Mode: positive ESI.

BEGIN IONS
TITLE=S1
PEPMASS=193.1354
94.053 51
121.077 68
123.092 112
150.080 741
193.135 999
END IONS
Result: Ion C11H17N2O+, likely [M+H]+ of C11H16N2O; structure open. Elutes at 6.2 min.
Structure candidates for C11H16N2O [M+H]+, most likely first: Le-pyrrolopyrazine B, CC(C)Cc1ncc2n(c1=O)CCC2, p=22%; Le-pyrrolopyrazine C, CCC(C)c1ncc2n(c1=O)CCC2, p=8%; not listed, p=70%
Peak assignments: 121.077 C7H9N2+; 123.092 C7H11N2+; 193.135 C11H17N2O+ precursor

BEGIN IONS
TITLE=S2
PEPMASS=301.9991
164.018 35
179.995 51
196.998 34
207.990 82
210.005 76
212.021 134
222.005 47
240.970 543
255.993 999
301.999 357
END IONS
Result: Reads as metal adduct ion. Elutes at 6.5 min.

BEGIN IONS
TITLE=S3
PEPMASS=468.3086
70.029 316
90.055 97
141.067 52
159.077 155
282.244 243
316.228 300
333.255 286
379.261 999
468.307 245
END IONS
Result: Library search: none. Formula: undetermined. Fragments with one fitting formula: 90.055 C3H8NO2+, 70.029 C3H4NO+. Elutes at 8.2 min.

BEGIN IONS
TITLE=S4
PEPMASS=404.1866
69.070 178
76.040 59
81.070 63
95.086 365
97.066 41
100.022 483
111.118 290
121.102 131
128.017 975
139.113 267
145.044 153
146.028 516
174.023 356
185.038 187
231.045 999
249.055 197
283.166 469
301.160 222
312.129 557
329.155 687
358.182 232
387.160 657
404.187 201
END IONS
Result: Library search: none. Candidate ion formulas, none certain: C17H30N3O6S+ (score 0.25, explains 100%); C22H30NO4S+ (score 0.13, explains 97%); C20H31NNaO4S+ (score 0.09, explains 97%). Losses from the precursor: NH3 to 387.160, CH2O2 to 358.182, C2H5NO2 to 329.155. Fragments with one fitting formula: 121.102 C9H13+, 111.118 C8H15+, 95.086 C7H11+, 76.040 C2H6NO2+, 69.070 C5H9+. Elutes at 6.2 min.

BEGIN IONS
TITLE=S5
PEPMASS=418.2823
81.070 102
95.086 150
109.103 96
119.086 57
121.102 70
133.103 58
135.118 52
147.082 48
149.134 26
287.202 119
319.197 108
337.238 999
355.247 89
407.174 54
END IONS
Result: Tentative composition C21H40NO7+. Elutes at 10.4 min.
Peak assignments: 81.070 C6H9+; 95.086 C7H11+; 109.103 C8H13+; 119.086 C9H11+; 121.102 C9H13+; 135.118 C10H15+; 287.202 C19H27O2+; 337.238 C20H33O4+; 355.247 C20H35O5+

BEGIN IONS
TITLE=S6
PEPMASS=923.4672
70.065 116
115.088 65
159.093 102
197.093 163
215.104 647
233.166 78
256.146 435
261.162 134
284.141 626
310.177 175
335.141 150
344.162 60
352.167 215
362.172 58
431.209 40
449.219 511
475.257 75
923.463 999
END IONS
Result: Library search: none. Formula: undetermined. Fragments with one fitting formula: 115.088 C5H11N2O+, 70.065 C4H8N+. Elutes at 9.1 min.

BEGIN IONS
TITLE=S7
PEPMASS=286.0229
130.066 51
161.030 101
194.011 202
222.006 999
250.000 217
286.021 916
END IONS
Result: Tentative composition C11H12NO4S2+. A better scan would help confirm this. Elutes at 4.6 min.
Structure candidates for C11H11NO4S2 [M+H]+, most likely first: O=C(O)CC(C(=O)O)c1ccc2c(c1)NC(S)S2, p=7%; 2-(2-sulfanyl-3H-1,3-benzothiazol-2-yl)butanedioic acid, O=C(O)CC(C(=O)O)C1(S)Nc2ccccc2S1, p=3%; not listed, p=90%
Peak assignments: 130.066 C9H8N+; 194.011 C9H8NS2+; 222.006 C10H8NOS2+; 250.000 C11H8NO2S2+; 286.021 C11H12NO4S2+ precursor

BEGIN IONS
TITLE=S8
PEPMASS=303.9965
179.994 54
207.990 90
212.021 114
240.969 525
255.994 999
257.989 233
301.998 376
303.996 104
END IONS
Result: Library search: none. Formula: undetermined. Losses from the precursor: CH2O2 to 257.989, CH4S to 255.994. Elutes at 6.4 min.

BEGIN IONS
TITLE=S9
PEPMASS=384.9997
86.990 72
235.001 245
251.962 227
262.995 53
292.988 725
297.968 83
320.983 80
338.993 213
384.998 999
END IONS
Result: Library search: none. Candidate ion formulas, none certain: C10H13N2O10S2+ (score 0.30, explains 100%). Losses from the precursor: CH2O2 to 338.993, CH2O2 + H2O to 320.983. Elutes at 6.8 min.

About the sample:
Source: Burkholderia cenocepacia
MS platform: impact II
Preparation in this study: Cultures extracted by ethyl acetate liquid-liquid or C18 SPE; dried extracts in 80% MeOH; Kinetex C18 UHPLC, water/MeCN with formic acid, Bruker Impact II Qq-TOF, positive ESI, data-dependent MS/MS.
Extract: C18 solid-phase extraction
Medium: SCFM2
Strain: C5424
Time: 24 h
Treatment: vehicle (DMSO)
Project: Burkholderia trimethoprim SCFM2vsLB
Keywords: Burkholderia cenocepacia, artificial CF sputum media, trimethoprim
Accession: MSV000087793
